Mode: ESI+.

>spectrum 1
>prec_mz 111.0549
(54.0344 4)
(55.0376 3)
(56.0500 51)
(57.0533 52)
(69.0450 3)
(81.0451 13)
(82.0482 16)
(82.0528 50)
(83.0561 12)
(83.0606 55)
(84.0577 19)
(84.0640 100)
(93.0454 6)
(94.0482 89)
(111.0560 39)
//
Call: Ion formula C5H7N2O+; adduct and structure open. The spectrum may be mixed. It comes off at 16.1 min. Collision energy 53.

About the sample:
Source: Rattus norvegicus
Acquired on: Thermo Q Exactive Orbitrap
Study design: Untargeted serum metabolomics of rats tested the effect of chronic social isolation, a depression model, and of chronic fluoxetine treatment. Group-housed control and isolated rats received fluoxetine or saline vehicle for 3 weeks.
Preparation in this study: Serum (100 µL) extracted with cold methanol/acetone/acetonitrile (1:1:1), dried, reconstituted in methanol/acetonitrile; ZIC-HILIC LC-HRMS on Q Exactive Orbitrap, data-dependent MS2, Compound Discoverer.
Sample: time: 3 weeks treatment; treatment: vehicle (saline); health: control (group housed); material: serum
Title: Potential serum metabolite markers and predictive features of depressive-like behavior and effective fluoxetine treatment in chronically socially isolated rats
